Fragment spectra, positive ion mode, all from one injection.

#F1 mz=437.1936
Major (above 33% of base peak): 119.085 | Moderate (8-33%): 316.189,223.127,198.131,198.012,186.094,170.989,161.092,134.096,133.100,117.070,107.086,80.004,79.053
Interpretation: [M+Na]+ of C24H30O6; a weak lead is Dimethyldibenzylidene sorbitol, Cc1ccc(C2OC3COC(c4ccc(C)c(C)c4)OC3C(C(O)CO)O2)cc1C or something close to it. A better scan would help confirm this. RT 1.2 min.
Chance of each structure for C24H30O6 [M+Na]+: Dimethyldibenzylidene sorbitol, Cc1ccc(C2OC3COC(c4ccc(C)c(C)c4)OC3C(C(O)CO)O2)cc1C 20%; CCc1ccc(C2OC3COC(c4ccc(CC)cc4)OC3C(C(O)CO)O2)cc1 5%; something else 75%
Fragment ions: 170.989 = C4H4NaO6+; 133.100 = C10H13+; 119.085 = C9H11+; 117.070 = C9H9+; 107.086 = C8H11+; 79.053 = C6H7+

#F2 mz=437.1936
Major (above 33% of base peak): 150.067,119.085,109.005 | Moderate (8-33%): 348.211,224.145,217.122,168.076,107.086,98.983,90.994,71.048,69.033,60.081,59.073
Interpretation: Best ion formula, uncertain: C24H30NaO6+. A better scan would help confirm this. RT 1.3 min.
Fragment ions: 217.122 = C14H17O2+; 150.067 = C9H10O2+•; 119.085 = C9H11+; 71.048 = C4H7O+; 69.033 = C4H5O+

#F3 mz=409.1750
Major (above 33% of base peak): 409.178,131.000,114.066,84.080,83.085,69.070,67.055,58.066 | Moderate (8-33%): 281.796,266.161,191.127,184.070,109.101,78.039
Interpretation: Low-mass fragments fit 114.066 C4H8N3O+, 109.101 C8H13+, 84.080 C5H10N+, 83.085 C6H11+, 69.070 C5H9+. Often a marker: 84.080 (lysine or pipecolate immonium); isomers are possible. No formula scored well. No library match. RT 1.1 min.

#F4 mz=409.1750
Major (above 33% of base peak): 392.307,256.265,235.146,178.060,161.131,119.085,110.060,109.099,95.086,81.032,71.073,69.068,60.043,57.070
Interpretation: Best ion formula, uncertain: C23H25N2O5+. A better scan would help confirm this. RT 1.1 min.

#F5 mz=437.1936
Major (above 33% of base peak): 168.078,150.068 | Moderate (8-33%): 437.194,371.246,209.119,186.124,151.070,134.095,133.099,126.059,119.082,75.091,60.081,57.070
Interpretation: Best ion formula, uncertain: C24H30NaO6+. A better scan would help confirm this. RT 1.3 min.
Fragment ions: 437.194 = precursor; 168.078 = C9H12O3+•; 150.068 = C9H10O2+•; 57.070 = C4H9+

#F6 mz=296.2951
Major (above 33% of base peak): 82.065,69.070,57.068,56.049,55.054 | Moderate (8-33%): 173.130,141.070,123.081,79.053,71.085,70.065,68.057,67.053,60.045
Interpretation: Best ion formula, uncertain: C19H38NO+. RT 1.5 min.
Fragment ions: 123.081 = C8H11O+; 82.065 = C5H8N+; 79.053 = C6H7+; 71.085 = C5H11+; 70.065 = C4H8N+; 69.070 = C5H9+; 60.045 = C2H6NO+; 56.049 = C3H6N+; 55.054 = C4H7+

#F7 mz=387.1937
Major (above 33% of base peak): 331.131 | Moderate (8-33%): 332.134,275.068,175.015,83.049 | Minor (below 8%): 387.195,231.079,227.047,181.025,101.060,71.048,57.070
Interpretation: Best ion formula, uncertain: C21H27N2O5+. A better scan would help confirm this. RT 1.1 min.

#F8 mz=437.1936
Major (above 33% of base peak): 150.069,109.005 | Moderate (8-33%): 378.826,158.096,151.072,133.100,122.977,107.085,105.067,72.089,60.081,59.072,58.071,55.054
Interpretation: Best ion formula, uncertain: C24H30NaO6+. A better scan would help confirm this. RT 1.3 min.

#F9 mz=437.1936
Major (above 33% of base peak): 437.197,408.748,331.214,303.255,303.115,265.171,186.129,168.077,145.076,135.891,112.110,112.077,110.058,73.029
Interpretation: Low-mass fragments fit 145.076 C9H9N2+, 73.029 C3H5O2+. No formula scored well. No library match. RT 1.5 min.

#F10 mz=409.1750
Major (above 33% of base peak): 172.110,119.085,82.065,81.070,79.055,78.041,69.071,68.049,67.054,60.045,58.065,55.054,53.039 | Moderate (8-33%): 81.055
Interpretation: Best ion formula, uncertain: C23H25N2O5+. A better scan would help confirm this. RT 1.1 min.
Fragment ions: 119.085 = C9H11+; 82.065 = C5H8N+; 81.070 = C6H9+; 79.055 = C6H7+; 68.049 = C4H6N+; 67.054 = C5H7+; 60.045 = C2H6NO+; 58.065 = C3H8N+; 55.054 = C4H7+; 53.039 = C4H5+

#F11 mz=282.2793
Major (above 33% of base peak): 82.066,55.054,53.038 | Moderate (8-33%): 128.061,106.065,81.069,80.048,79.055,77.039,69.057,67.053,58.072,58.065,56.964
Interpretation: Likely formula C18H35NO ([M+H]+, ion C18H36NO+). RT 1.2 min.
Fragment ions: 82.066 = C5H8N+; 81.069 = C6H9+; 79.055 = C6H7+; 77.039 = C6H5+; 58.065 = C3H8N+; 55.054 = C4H7+; 53.038 = C4H5+

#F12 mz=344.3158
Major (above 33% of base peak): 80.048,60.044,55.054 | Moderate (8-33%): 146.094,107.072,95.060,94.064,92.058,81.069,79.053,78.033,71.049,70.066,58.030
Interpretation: Tentatively the lipid Cer 20:0;O2 (C20H41NO3, [M+H]+). RT 0.9 min.
Fragment ions: 107.072 = C7H9N+•; 81.069 = C6H9+; 78.033 = C5H4N+; 71.049 = C4H7O+; 60.044 = C2H6NO+; 55.054 = C4H7+

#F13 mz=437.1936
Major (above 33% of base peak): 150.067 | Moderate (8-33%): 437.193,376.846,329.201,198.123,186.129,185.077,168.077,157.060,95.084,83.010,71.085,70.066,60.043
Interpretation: Low-mass fragments fit 71.085 C5H11+, 70.066 C4H8N+. Often a marker: 70.066 (proline immonium); isomers are possible. No formula scored well. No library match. RT 1.4 min.

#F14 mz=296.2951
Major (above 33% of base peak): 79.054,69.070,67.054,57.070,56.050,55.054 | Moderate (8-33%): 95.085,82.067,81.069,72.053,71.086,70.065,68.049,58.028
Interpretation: Likely formula C19H37NO ([M+H]+, ion C19H38NO+). RT 1.5 min.
Fragment ions: 95.085 = C7H11+; 81.069 = C6H9+; 79.054 = C6H7+; 71.086 = C5H11+; 70.065 = C4H8N+; 69.070 = C5H9+; 68.049 = C4H6N+; 67.054 = C5H7+; 58.028 = C2H4NO+; 57.070 = C4H9+; 56.050 = C3H6N+; 55.054 = C4H7+

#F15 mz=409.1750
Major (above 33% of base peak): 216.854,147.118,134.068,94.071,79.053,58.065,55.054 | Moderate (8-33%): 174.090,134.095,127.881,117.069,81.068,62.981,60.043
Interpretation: Best ion formula, uncertain: C23H25N2O5+. A better scan would help confirm this. RT 1.1 min.
Fragment ions: 174.090 = C11H12NO+; 134.095 = C9H12N+; 117.069 = C9H9+; 79.053 = C6H7+; 60.043 = C2H6NO+; 58.065 = C3H8N+; 55.054 = C4H7+

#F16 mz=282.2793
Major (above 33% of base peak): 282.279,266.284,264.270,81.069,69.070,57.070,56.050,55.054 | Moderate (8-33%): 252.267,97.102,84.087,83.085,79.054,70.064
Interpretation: The ion is C18H36NO+. RT 1.1 min.
Fragment ions: 282.279 = precursor; 252.267 = C17H34N+; 97.102 = C7H13+; 83.085 = C6H11+; 81.069 = C6H9+; 79.054 = C6H7+; 70.064 = C4H8N+; 69.070 = C5H9+; 57.070 = C4H9+; 56.050 = C3H6N+; 55.054 = C4H7+

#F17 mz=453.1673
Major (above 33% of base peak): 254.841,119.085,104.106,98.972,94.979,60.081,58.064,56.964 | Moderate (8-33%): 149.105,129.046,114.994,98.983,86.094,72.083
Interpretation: Best ion formula, uncertain: C24H30KO6+. A better scan would help confirm this. Some main peaks are unassigned, so the spectrum may be mixed. RT 1.2 min.

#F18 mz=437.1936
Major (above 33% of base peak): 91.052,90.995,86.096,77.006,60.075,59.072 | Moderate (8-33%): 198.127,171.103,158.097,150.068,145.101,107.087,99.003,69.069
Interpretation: Low-mass fragments fit 158.097 C11H12N+, 145.101 C11H13+, 86.096 C5H12N+, 69.069 C5H9+. Often a marker: 86.096 (leucine or isoleucine immonium); isomers are possible. No formula scored well. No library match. RT 1.5 min.

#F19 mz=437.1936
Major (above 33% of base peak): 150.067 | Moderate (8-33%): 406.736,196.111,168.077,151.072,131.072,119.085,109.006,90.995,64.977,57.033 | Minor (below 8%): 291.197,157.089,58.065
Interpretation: Best ion formula, uncertain: C24H30NaO6+. A better scan would help confirm this. RT 1.3 min.
Fragment ions: 168.077 = C9H12O3+•; 150.067 = C9H10O2+•; 119.085 = C9H11+; 57.033 = C3H5O+

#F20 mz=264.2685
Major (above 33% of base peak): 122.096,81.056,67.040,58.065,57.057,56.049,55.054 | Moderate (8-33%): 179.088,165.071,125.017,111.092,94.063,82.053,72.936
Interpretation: Best ion formula, uncertain: C18H34N+. Another ion of the same compound would help confirm this. RT 1.1 min.
Fragment ions: 122.096 = C8H12N+; 58.065 = C3H8N+; 56.049 = C3H6N+; 55.054 = C4H7+

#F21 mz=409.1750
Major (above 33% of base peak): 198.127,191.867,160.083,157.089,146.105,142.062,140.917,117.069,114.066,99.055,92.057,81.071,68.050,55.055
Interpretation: Best ion formula, uncertain: C23H25N2O5+. A better scan would help confirm this. RT 1.1 min.
Fragment ions: 198.127 = C14H16N+; 117.069 = C9H9+; 99.055 = C4H7N2O+; 81.071 = C6H9+; 68.050 = C4H6N+; 55.055 = C4H7+

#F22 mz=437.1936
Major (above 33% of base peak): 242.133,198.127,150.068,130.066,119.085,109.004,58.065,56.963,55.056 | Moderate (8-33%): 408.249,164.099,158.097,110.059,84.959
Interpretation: Best ion formula, uncertain: C24H30NaO6+. A better scan would help confirm this. Some main peaks are unassigned, so the spectrum may be mixed. RT 1.4 min.

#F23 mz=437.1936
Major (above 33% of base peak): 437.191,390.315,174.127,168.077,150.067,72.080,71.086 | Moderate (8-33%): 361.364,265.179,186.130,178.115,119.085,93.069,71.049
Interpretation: Best ion formula, uncertain: C24H30NaO6+. A better scan would help confirm this. RT 1.4 min.

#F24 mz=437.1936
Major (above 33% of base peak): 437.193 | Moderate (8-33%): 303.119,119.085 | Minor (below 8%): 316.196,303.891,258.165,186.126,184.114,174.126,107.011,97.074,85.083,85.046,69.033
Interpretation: Best ion formula, uncertain: C24H30NaO6+. A better scan would help confirm this. RT 1.2 min.

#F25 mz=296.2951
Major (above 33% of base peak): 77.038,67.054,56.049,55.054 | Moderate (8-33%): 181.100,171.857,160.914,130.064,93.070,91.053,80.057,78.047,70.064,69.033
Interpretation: Likely formula C19H37NO ([M+H]+, ion C19H38NO+). RT 1.5 min.
Fragment ions: 93.070 = C7H9+; 91.053 = C7H7+; 78.047 = C6H6+•; 77.038 = C6H5+; 70.064 = C4H8N+; 69.033 = C4H5O+; 67.054 = C5H7+; 56.049 = C3H6N+; 55.054 = C4H7+

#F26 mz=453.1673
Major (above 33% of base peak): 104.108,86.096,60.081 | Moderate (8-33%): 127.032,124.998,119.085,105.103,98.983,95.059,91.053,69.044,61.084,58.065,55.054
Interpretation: Low-mass fragments fit 119.085 C9H11+, 104.108 C5H14NO+, 95.059 C5H7N2+, 86.096 C5H12N+, 69.044 C3H5N2+, 60.081 C3H10N+, 58.065 C3H8N+, 55.054 C4H7+. Often a marker: 104.108 (choline), 86.096 (leucine or isoleucine immonium); isomers are possible. No formula scored well. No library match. RT 1.2 min.

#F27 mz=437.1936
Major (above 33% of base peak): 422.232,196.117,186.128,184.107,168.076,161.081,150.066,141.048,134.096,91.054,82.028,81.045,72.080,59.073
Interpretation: Best ion formula, uncertain: C24H30NaO6+. A better scan would help confirm this. Some main peaks are unassigned, so the spectrum may be mixed. RT 1.4 min.

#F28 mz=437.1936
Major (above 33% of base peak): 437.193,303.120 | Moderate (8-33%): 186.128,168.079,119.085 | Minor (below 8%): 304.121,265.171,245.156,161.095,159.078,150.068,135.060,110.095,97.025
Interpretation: Best ion formula, uncertain: C24H30NaO6+. A better scan would help confirm this. RT 1.3 min.
Chance of each structure for C24H30O6 [M+Na]+: Dimethyldibenzylidene sorbitol, Cc1ccc(C2OC3COC(c4ccc(C)c(C)c4)OC3C(C(O)CO)O2)cc1C 29%; CCc1ccc(C2OC3COC(c4ccc(CC)cc4)OC3C(C(O)CO)O2)cc1 16%; something else 55%
Fragment ions: 437.193 = precursor; 168.079 = C9H12O3+•; 161.095 = C11H13O+; 159.078 = C9H12NaO+; 150.068 = C9H10O2+•; 119.085 = C9H11+; 97.025 = C3H6NaO2+

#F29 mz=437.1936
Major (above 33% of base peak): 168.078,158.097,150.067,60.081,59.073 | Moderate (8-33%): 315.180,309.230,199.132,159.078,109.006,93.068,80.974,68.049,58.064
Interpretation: Best ion formula, uncertain: C24H30NaO6+. A better scan would help confirm this. Some main peaks are unassigned, so the spectrum may be mixed. RT 1.3 min.

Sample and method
Source: Tunicata
Acquired on: 6545 Q-TOF LC/MS
Study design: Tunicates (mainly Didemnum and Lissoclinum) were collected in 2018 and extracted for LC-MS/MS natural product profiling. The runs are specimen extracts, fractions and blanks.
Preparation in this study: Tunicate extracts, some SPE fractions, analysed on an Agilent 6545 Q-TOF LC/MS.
Method: Agilent 6545 Q-TOF LC/MS
Material: tunicate
Title: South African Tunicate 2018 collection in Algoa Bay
